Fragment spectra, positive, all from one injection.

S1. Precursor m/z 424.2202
127.087 = 1.000 (C6H11N2O+), 155.082 = 0.739 (C7H11N2O2+), 270.145 = 0.347 (C12H20N3O4+), 424.220 = 0.310 (precursor), 309.155 = 0.203 (C14H21N4O4+), 173.092 = 0.145 (C7H13N2O3+), 252.135 = 0.120 (C12H18N3O3+), 116.071 = 0.105 (C5H10NO2+), 367.198 = 0.083 (C17H27N4O5+ (loss of C2H3NO)), 406.210 = 0.055 (C19H28N5O5+ (loss of H2O)), 234.123 = 0.054 (C12H16N3O2+), 212.103 = 0.037
Assignment: [M+H]+ of C19H29N5O6; probably NCC(=O)N1CCCC1C(=O)N1CCCC1C(=O)NCC(=O)N1CCCC1C(=O)O or a near isomer. RT 0.9 min.
Ranked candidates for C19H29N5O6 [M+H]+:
NCC(=O)N1CCCC1C(=O)N1CCCC1C(=O)NCC(=O)N1CCCC1C(=O)O: 0.74
none of these: 0.26

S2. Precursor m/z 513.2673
155.082 = 1.000 (C7H11N2O2+), 127.087 = 0.854 (C6H11N2O+), 203.102 = 0.596 (C8H15N2O4+), 513.267 = 0.541 (precursor), 260.124 = 0.387 (C10H18N3O5+), 236.139 = 0.184 (C12H18N3O2+), 311.171 = 0.167, 242.114 = 0.164 (C10H16N3O4+), 254.149 = 0.154 (C12H20N3O3+), 169.134 = 0.141 (C9H17N2O+), 283.176 = 0.086, 226.155 = 0.086 (C11H20N3O2+), 212.104 = 0.083 (C9H14N3O3+), 185.092 = 0.046 (C8H13N2O3+), 173.092 = 0.023, 215.139 = 0.023, 86.060 = 0.023, 189.087 = 0.021
Assignment: [M+H]+ of C22H36N6O8; probably CC(C)C(NC(=O)C1CCCN1C(=O)CN)C(=O)NCC(=O)N1CCCC1C(=O)NC(CO)C(=O)O or a near isomer. Class: Polypeptides. RT 1.0 min.
Ranked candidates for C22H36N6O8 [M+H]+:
CC(C)C(NC(=O)C1CCCN1C(=O)CN)C(=O)NCC(=O)N1CCCC1C(=O)NC(CO)C(=O)O: 0.72
none of these: 0.28

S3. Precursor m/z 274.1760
129.102 = 1.000 (C6H13N2O+), 157.097 = 0.245 (C7H13N2O2+), 118.086 = 0.114 (C5H12NO2+)
Assignment: Tentatively Gly-Val-Val, CC(C)C(NC(=O)C(NC(=O)CN)C(C)C)C(=O)O or a related isomer (C12H23N3O4, [M+H]+). RT 0.9 min.
Ranked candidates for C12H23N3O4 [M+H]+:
Gly-Val-Val, CC(C)C(NC(=O)C(NC(=O)CN)C(C)C)C(=O)O: 0.63
none of these: 0.37

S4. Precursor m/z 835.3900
835.395 = 1.000 (precursor), 127.087 = 0.895 (C6H11N2O+), 155.082 = 0.581 (C7H11N2O2+), 511.249 = 0.511, 171.077 = 0.305 (C7H11N2O3+), 268.129 = 0.218 (C12H18N3O4+), 244.130 = 0.194, 325.152 = 0.103, 414.199 = 0.097, 91.912 = 0.092, 250.119 = 0.092 (C12H16N3O3+), 311.171 = 0.068, 86.060 = 0.068 (C4H8NO+), 301.151 = 0.066, 422.204 = 0.063, 394.215 = 0.062, 681.327 = 0.055 (C34H45N6O9+), 576.614 = 0.055
Assignment: Ion C36H55N10O13+, likely [M+H]+ of C36H54N10O13; structure open. RT 0.9 min.
Ranked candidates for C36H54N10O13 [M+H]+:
CC(NC(=O)C1CCCN1C(=O)CNC(=O)C1CC(O)CN1C(=O)C1CCCN1C(=O)CNC(=O)C1CC(O)CN1C(=O)C1CCCN1C(=O)CN)C(=O)NCC(=O)O (in silico): 0.18
none of these: 0.82

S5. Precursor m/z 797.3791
641.289 = 1.000, 797.380 = 0.499 (precursor), 127.087 = 0.298 (C6H11N2O+), 544.237 = 0.225, 155.082 = 0.214 (C7H11N2O2+), 374.167 = 0.205, 171.077 = 0.200 (C7H11N2O3+), 268.128 = 0.175, 185.092 = 0.087 (C8H13N2O3+), 133.061 = 0.081 (C4H9N2O3+), 357.143 = 0.072, 624.260 = 0.070, 157.098 = 0.070 (C7H13N2O2+), 86.060 = 0.069 (C4H8NO+), 211.108 = 0.066 (C10H15N2O3+), 394.175 = 0.064, 698.300 = 0.062 (C29H44N7O13+ (loss of C4H9N3)), 325.151 = 0.059
Assignment: Tentative composition C33H53N10O13+. RT 0.9 min.
Ranked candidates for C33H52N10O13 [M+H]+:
CC(C)C(N)C(=O)NCC(=O)N1CCCC1C(=O)N1CC(O)CC1C(=O)NCC(=O)N1CCCC1C(=O)NC(CO)C(=O)NCC(=O)NC(CC(N)=O)C(=O)O (in silico): 0.13
none of these: 0.87

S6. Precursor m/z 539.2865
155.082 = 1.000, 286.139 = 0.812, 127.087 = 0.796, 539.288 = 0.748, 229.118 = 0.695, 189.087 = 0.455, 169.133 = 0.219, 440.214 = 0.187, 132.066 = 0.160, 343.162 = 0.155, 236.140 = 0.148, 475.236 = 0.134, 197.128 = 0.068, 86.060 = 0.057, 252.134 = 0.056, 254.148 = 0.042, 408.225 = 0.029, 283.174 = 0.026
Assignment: Fragments with one fitting formula: 155.082 C7H11N2O2+, 132.066 C5H10NO3+, 127.087 C6H11N2O+, 86.060 C4H8NO+. Formula candidates: C29H39N4O6+ (95% of fragment height). RT 1.0 min.

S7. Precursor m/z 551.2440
551.244 = 1.000 (precursor), 365.180 = 0.568, 294.142 = 0.455, 480.207 = 0.195, 197.089 = 0.087 (C7H14N2NaO3+), 383.155 = 0.038, 266.112 = 0.018, 280.126 = 0.015, 86.060 = 0.013, 503.193 = 0.013, 423.182 = 0.012
Assignment: Tentative composition C22H36N6NaO9+. RT 1.0 min.

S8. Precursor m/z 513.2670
155.082 = 1.000 (C7H11N2O2+), 127.087 = 0.962 (C6H11N2O+), 203.103 = 0.640 (C8H15N2O4+), 513.267 = 0.527 (precursor), 260.124 = 0.428 (C10H18N3O5+), 242.113 = 0.191 (C10H16N3O4+), 236.139 = 0.177 (C12H18N3O2+), 311.171 = 0.173, 254.150 = 0.152 (C12H20N3O3+), 169.134 = 0.136 (C9H17N2O+), 283.176 = 0.094, 212.103 = 0.082 (C9H14N3O3+), 226.155 = 0.068 (C11H20N3O2+), 495.258 = 0.041 (C22H35N6O7+ (loss of H2O)), 208.144 = 0.038, 185.093 = 0.037, 84.081 = 0.027, 173.056 = 0.027
Assignment: [M+H]+ of C22H36N6O8; probably CC(C)C(NC(=O)C1CCCN1C(=O)CN)C(=O)NCC(=O)N1CCCC1C(=O)NC(CO)C(=O)O or a near isomer. Class: Polypeptides. RT 0.9 min.
Ranked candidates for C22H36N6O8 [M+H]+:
CC(C)C(NC(=O)C1CCCN1C(=O)CN)C(=O)NCC(=O)N1CCCC1C(=O)NC(CO)C(=O)O: 0.72
none of these: 0.28

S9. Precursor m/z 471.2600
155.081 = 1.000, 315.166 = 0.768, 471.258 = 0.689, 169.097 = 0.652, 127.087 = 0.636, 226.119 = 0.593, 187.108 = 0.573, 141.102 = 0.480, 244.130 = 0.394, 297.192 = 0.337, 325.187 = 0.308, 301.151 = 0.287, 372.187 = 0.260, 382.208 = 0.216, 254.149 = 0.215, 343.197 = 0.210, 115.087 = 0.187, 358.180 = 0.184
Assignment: Fragments with one fitting formula: 141.102 C7H13N2O+, 127.087 C6H11N2O+, 115.087 C5H11N2O+. Formula candidates: C25H35N4O5+ (89% of fragment height). RT 1.0 min.

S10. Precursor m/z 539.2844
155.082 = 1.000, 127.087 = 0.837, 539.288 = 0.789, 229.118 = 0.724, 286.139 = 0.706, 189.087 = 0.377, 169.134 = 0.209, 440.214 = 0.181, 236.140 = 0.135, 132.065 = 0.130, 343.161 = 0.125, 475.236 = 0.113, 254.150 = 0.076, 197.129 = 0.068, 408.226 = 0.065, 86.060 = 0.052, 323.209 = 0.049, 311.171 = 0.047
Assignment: Fragments with one fitting formula: 169.134 C9H17N2O+, 155.082 C7H11N2O2+, 132.065 C5H10NO3+, 127.087 C6H11N2O+, 86.060 C4H8NO+. RT 1.0 min.

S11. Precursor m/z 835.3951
835.394 = 1.000 (precursor), 127.087 = 0.967 (C6H11N2O+), 511.252 = 0.627, 155.081 = 0.508 (C7H11N2O2+), 171.076 = 0.394 (C7H11N2O3+), 268.129 = 0.275 (C12H18N3O4+), 244.130 = 0.235, 250.118 = 0.216 (C12H16N3O3+), 325.149 = 0.211, 414.197 = 0.205, 86.060 = 0.147 (C4H8NO+), 422.204 = 0.122, 681.320 = 0.118, 222.124 = 0.113 (C11H16N3O2+), 142.050 = 0.064 (C6H8NO3+), 167.082 = 0.064 (C8H11N2O2+), 169.097 = 0.053 (C8H13N2O2+), 228.098 = 0.052
Assignment: Ion C36H55N10O13+, likely [M+H]+ of C36H54N10O13; structure open. RT 1.0 min.
Ranked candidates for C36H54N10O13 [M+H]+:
CC(NC(=O)C1CCCN1C(=O)CNC(=O)C1CC(O)CN1C(=O)C1CCCN1C(=O)CNC(=O)C1CC(O)CN1C(=O)C1CCCN1C(=O)CN)C(=O)NCC(=O)O (in silico): 0.18
none of these: 0.82

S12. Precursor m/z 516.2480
516.250 = 1.000 (precursor), 263.106 = 0.832, 417.180 = 0.583 (C17H29N4O6S+ (loss of C5H9NO)), 320.128 = 0.498, 155.082 = 0.437 (C7H11N2O2+), 127.087 = 0.396 (C6H11N2O+), 199.107 = 0.358 (C9H15N2O3+), 166.053 = 0.328 (C5H12NO3S+), 452.251 = 0.294 (C21H34N5O6+ (loss of CH4OS)), 169.134 = 0.191 (C9H17N2O+), 353.183 = 0.168 (C16H25N4O5+), 256.130 = 0.126 (C11H18N3O4+), 197.128 = 0.118, 302.118 = 0.056 (C12H20N3O4S+), 245.096 = 0.052, 399.171 = 0.029, 98.060 = 0.028, 165.066 = 0.024
Assignment: Ion C22H38N5O7S+, likely [M+H]+ of C22H37N5O7S; structure open. RT 1.0 min.

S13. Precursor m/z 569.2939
245.113 = 1.000 (C10H17N2O5+), 171.076 = 0.499 (C7H11N2O3+), 569.296 = 0.471 (precursor), 155.082 = 0.442 (C7H11N2O2+), 127.087 = 0.412 (C6H11N2O+), 86.060 = 0.377 (C4H8NO+), 143.082 = 0.371 (C6H11N2O2+), 302.134 = 0.334 (C12H20N3O6+), 132.065 = 0.321 (C5H10NO3+), 286.139 = 0.142 (C12H20N3O5+), 189.087 = 0.135 (C7H13N2O4+), 250.155 = 0.124 (C13H20N3O2+), 296.158 = 0.119, 86.097 = 0.114 (C5H12N+), 183.150 = 0.103 (C10H19N2O+), 268.166 = 0.052 (C13H22N3O3+), 325.187 = 0.047, 456.208 = 0.046 (C19H30N5O8+)
Assignment: Tentative composition C25H41N6O9+. RT 0.9 min.
Ranked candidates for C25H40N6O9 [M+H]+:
CC(C)CC(NC(=O)C1CCCN1C(=O)CN)C(=O)NCC(=O)N1CC(O)CC1C(=O)N1CC(O)CC1C(=O)O (in silico): 0.14
none of these: 0.86

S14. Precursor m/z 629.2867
272.161 = 1.000, 169.134 = 0.983 (C9H17N2O+), 155.082 = 0.715 (C7H11N2O2+), 329.182 = 0.464, 127.087 = 0.461 (C6H11N2O+), 337.186 = 0.459, 101.071 = 0.454 (C4H9N2O+), 197.128 = 0.433 (C10H17N2O2+), 254.149 = 0.309 (C12H20N3O3+), 84.045 = 0.270 (C4H6NO+), 266.113 = 0.217 (C12H16N3O4+), 226.156 = 0.200 (C11H20N3O2+), 365.182 = 0.176, 554.256 = 0.162 (C23H36N7O9+ (loss of C2H5NO2)), 127.050 = 0.106 (C5H7N2O2+), 358.136 = 0.103, 536.247 = 0.098 (C23H34N7O8+ (loss of C2H7NO3)), 175.108 = 0.091 (C7H15N2O3+)
Assignment: Ion C25H41N8O11+, likely [M+H]+ of C25H40N8O11; structure open. RT 0.9 min.
Ranked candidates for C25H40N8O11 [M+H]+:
CC(C)C(NC(=O)C1CCCN1C(=O)CNC(=O)C(CCC(N)=O)NC(=O)C(CC(=O)O)NC(=O)CN)C(=O)NCC(=O)O (in silico): 0.17
none of these: 0.83

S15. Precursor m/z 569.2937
245.113 = 1.000 (C10H17N2O5+), 171.076 = 0.465 (C7H11N2O3+), 155.081 = 0.376 (C7H11N2O2+), 569.295 = 0.375 (precursor), 127.087 = 0.372 (C6H11N2O+), 302.134 = 0.356 (C12H20N3O6+), 143.082 = 0.343 (C6H11N2O2+), 132.066 = 0.290 (C5H10NO3+), 86.060 = 0.265 (C4H8NO+), 250.155 = 0.118 (C13H20N3O2+), 86.097 = 0.090 (C5H12N+), 183.149 = 0.077 (C10H19N2O+), 286.141 = 0.073 (C12H20N3O5+), 325.186 = 0.066, 189.087 = 0.061 (C7H13N2O4+), 296.158 = 0.041, 240.171 = 0.040 (C12H22N3O2+), 268.166 = 0.038
Assignment: Tentative composition C25H41N6O9+. RT 1.0 min.
Ranked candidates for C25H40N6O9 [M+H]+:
CC(C)CC(NC(=O)C1CCCN1C(=O)CN)C(=O)NCC(=O)N1CC(O)CC1C(=O)N1CC(O)CC1C(=O)O (in silico): 0.14
none of these: 0.86

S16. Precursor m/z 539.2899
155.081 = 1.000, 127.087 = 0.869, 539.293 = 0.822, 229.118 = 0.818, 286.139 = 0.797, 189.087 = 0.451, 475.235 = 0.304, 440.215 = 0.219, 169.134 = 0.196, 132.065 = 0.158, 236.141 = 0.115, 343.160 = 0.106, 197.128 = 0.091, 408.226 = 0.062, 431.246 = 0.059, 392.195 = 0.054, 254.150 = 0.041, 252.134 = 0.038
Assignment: Fragments with one fitting formula: 169.134 C9H17N2O+, 155.081 C7H11N2O2+, 132.065 C5H10NO3+, 127.087 C6H11N2O+. Formula candidates: C26H43N4O6S+ (94% of fragment height). RT 0.9 min.

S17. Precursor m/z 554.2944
155.082 = 1.000 (C7H11N2O2+), 127.087 = 0.857 (C6H11N2O+), 554.296 = 0.762 (precursor), 244.129 = 0.648 (C10H18N3O4+), 301.150 = 0.551 (C12H21N4O5+), 226.120 = 0.272 (C10H16N3O3+), 169.097 = 0.229 (C8H13N2O2+), 169.133 = 0.153 (C9H17N2O+), 236.139 = 0.146 (C12H18N3O2+), 141.103 = 0.145 (C7H13N2O+), 479.260 = 0.143 (C22H35N6O6+ (loss of C2H5NO2)), 212.103 = 0.093 (C9H14N3O3+), 254.150 = 0.079 (C12H20N3O3+), 311.172 = 0.070, 226.155 = 0.062 (C11H20N3O2+), 451.268 = 0.036, 208.144 = 0.034, 283.175 = 0.033
Assignment: Ion C24H40N7O8+, likely [M+H]+ of C24H39N7O8; structure open. Class: Polypeptides. RT 1.0 min.
Ranked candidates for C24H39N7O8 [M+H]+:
CC(NC(=O)C1CCCN1C(=O)CNC(=O)C(NC(=O)C1CCCN1C(=O)CN)C(C)C)C(=O)NCC(=O)O (in silico): 0.13
none of these: 0.87

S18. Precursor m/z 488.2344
318.129 = 1.000 (C12H20N3O7+), 86.060 = 0.616 (C4H8NO+), 171.076 = 0.399 (C7H11N2O3+), 143.081 = 0.242 (C6H11N2O2+), 205.082 = 0.135 (C7H13N2O5+), 143.118 = 0.094 (C7H15N2O+), 148.060 = 0.061 (C5H10NO4+), 86.097 = 0.056 (C5H12N+), 300.118 = 0.031, 189.087 = 0.031, 187.071 = 0.029, 130.050 = 0.026, 170.045 = 0.026
Assignment: Tentatively CC(C)CC(NC(=O)CN)C(=O)N1CC(O)CC1C(=O)NCC(=O)NC(CCC(=O)O)C(=O)O or a related isomer (C20H33N5O9, [M+H]+). Class: Carboxylic acids and derivatives. RT 0.9 min.
Ranked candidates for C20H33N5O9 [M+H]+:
CC(C)CC(NC(=O)CN)C(=O)N1CC(O)CC1C(=O)NCC(=O)NC(CCC(=O)O)C(=O)O: 0.41
CCC(C)C(NC(=O)CN)C(=O)N1CC(O)CC1C(=O)NCC(=O)NC(CCC(=O)O)C(=O)O (in silico): 0.04
none of these: 0.55

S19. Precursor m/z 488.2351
318.130 = 1.000 (C12H20N3O7+), 86.060 = 0.682 (C4H8NO+), 171.076 = 0.402 (C7H11N2O3+), 143.082 = 0.246 (C6H11N2O2+), 205.082 = 0.150 (C7H13N2O5+), 143.118 = 0.107 (C7H15N2O+), 86.097 = 0.062 (C5H12N+), 148.060 = 0.062 (C5H10NO4+), 300.118 = 0.037, 189.087 = 0.031, 187.071 = 0.027, 170.045 = 0.026, 130.050 = 0.021
Assignment: Tentatively CC(C)CC(NC(=O)CN)C(=O)N1CC(O)CC1C(=O)NCC(=O)NC(CCC(=O)O)C(=O)O or a related isomer (C20H33N5O9, [M+H]+). Class: Carboxylic acids and derivatives. RT 1.0 min.
Ranked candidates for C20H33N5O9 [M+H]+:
CC(C)CC(NC(=O)CN)C(=O)N1CC(O)CC1C(=O)NCC(=O)NC(CCC(=O)O)C(=O)O: 0.41
CCC(C)C(NC(=O)CN)C(=O)N1CC(O)CC1C(=O)NCC(=O)NC(CCC(=O)O)C(=O)O (in silico): 0.04
none of these: 0.55

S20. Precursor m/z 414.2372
244.129 = 1.000 (C10H18N3O4+), 155.082 = 0.597 (C7H11N2O2+), 127.087 = 0.501 (C6H11N2O+), 187.108 = 0.372 (C8H15N2O3+), 414.234 = 0.347 (precursor), 301.151 = 0.286 (C12H21N4O5+), 169.097 = 0.231 (C8H13N2O2+), 141.102 = 0.180 (C7H13N2O+), 226.119 = 0.175 (C10H16N3O3+), 143.118 = 0.173 (C7H15N2O+), 311.171 = 0.129 (C14H23N4O4+), 258.145 = 0.096 (C11H20N3O4+), 86.097 = 0.094 (C5H12N+), 147.077 = 0.080 (C5H11N2O3+), 311.207 = 0.070 (C15H27N4O3+), 171.113 = 0.065 (C8H15N2O2+), 339.203 = 0.064 (C16H27N4O4+ (loss of C2H5NO2)), 175.108 = 0.059 (C7H15N2O3+)
Assignment: Tentatively CC(N)C(=O)NC(C(=O)NCC(=O)N1CCCC1C(=O)NC(C)C(=O)O)C(C)C or a related isomer (C18H31N5O6, [M+H]+). Class: Polypeptides. RT 0.9 min.
Ranked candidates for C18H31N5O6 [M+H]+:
CC(N)C(=O)NC(C(=O)NCC(=O)N1CCCC1C(=O)NC(C)C(=O)O)C(C)C: 0.70
none of these: 0.30

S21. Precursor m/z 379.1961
379.196 = 1.000 (precursor), 308.158 = 0.551 (C13H23N3NaO4+ (loss of C3H5NO)), 211.105 = 0.169 (C8H16N2NaO3+), 280.090 = 0.071 (C10H15N3NaO5+ (loss of C6H13N)), 86.060 = 0.022, 138.053 = 0.021, 266.110 = 0.016, 195.073 = 0.014
Assignment: Tentative composition C16H28N4NaO5+. RT 1.0 min.

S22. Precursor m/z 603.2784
417.180 = 1.000 (C17H29N4O6S+), 263.106 = 0.504, 320.128 = 0.206, 155.082 = 0.179 (C7H11N2O2+), 199.107 = 0.163 (C9H15N2O3+), 433.176 = 0.128 (C17H29N4O7S+), 166.053 = 0.127 (C5H12NO3S+), 171.076 = 0.104 (C7H11N2O3+), 127.086 = 0.093 (C6H11N2O+), 86.060 = 0.086 (C4H8NO+), 432.173 = 0.060 (C16H26N5O9+), 159.113 = 0.051 (C7H15N2O2+), 143.082 = 0.046 (C6H11N2O2+), 353.181 = 0.044, 132.066 = 0.043 (C5H10NO3+), 172.080 = 0.042, 191.066 = 0.041 (C6H11N2O5+), 242.114 = 0.040 (C10H16N3O4+)
Assignment: Ion C25H43N6O9S+, likely [M+H]+ of C25H42N6O9S; structure open. Class: Polypeptides. RT 1.0 min.

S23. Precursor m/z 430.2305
189.087 = 1.000 (C7H13N2O4+), 260.124 = 0.602 (C10H18N3O5+), 86.060 = 0.565 (C4H8NO+), 86.097 = 0.413 (C5H12N+), 155.082 = 0.313 (C7H11N2O2+), 127.087 = 0.288 (C6H11N2O+), 171.077 = 0.175 (C7H11N2O3+), 143.082 = 0.101 (C6H11N2O2+), 143.118 = 0.075 (C7H15N2O+), 430.231 = 0.071 (precursor), 268.166 = 0.050 (C13H22N3O3+), 242.114 = 0.044 (C10H16N3O4+), 240.170 = 0.041 (C12H22N3O2+), 187.108 = 0.034, 412.221 = 0.032, 129.066 = 0.027, 325.186 = 0.027, 183.149 = 0.024
Assignment: Ion C18H32N5O7+, likely [M+H]+ of C18H31N5O7; structure open. Class: Polypeptides. RT 1.0 min.
Ranked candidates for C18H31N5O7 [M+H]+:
CC(C)CC(NC(=O)C1CCCN1C(=O)CN)C(=O)NCC(=O)NC(CO)C(=O)O: 0.07
CCC(C)C(NC(=O)C1CCCN1C(=O)CN)C(=O)NCC(=O)NC(CO)C(=O)O: 0.04
none of these: 0.89

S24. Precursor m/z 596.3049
286.139 = 1.000 (C12H20N3O5+), 155.082 = 0.944 (C7H11N2O2+), 127.087 = 0.875 (C6H11N2O+), 189.087 = 0.779 (C7H13N2O4+), 596.305 = 0.682 (precursor), 343.161 = 0.286 (C14H23N4O6+), 236.139 = 0.122 (C12H18N3O2+), 408.225 = 0.105 (C19H30N5O5+), 169.133 = 0.104 (C9H17N2O+), 86.060 = 0.102 (C4H8NO+), 254.150 = 0.062 (C12H20N3O3+), 212.104 = 0.062 (C9H14N3O3+), 380.230 = 0.058, 311.171 = 0.055, 181.134 = 0.045 (C10H17N2O+), 226.156 = 0.039, 211.108 = 0.038, 268.129 = 0.036
Assignment: Ion C26H42N7O9+, likely [M+H]+ of C26H41N7O9; structure open. Class: Polypeptides. RT 0.9 min.
Ranked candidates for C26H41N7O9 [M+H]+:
CC(C)C(NC(=O)C1CCCN1C(=O)CN)C(=O)NCC(=O)N1CCCC1C(=O)N1CC(O)CC1C(=O)NCC(=O)O (in silico): 0.13
none of these: 0.87

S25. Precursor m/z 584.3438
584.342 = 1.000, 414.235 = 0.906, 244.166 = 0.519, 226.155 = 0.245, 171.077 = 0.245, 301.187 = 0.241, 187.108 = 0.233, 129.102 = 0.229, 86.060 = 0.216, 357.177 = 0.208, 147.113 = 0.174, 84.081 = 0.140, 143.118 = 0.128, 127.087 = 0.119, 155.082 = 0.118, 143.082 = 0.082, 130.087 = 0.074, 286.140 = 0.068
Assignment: Fragments with one fitting formula: 171.077 C7H11N2O3+, 155.082 C7H11N2O2+, 147.113 C6H15N2O2+, 143.082 C6H11N2O2+, 130.087 C6H12NO2+, 129.102 C6H13N2O+, 127.087 C6H11N2O+, 86.060 C4H8NO+, 84.081 C5H10N+. RT 0.9 min.

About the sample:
Sample origin: Pseudomonas chlororaphis
MS platform: Q Exactive
Preparation in this study: Agar sections of colonies extracted; UHPLC C18 (Kinetex 50x2 mm) with water/acetonitrile formic acid gradient; Q Exactive positive mode DDA MS/MS.
Sample metadata: medium: King's B agar; time: 48 h; strain: PCL1606; treatment: monoculture
Data set: PCL1606-amyloliquefaciens defin
Accession: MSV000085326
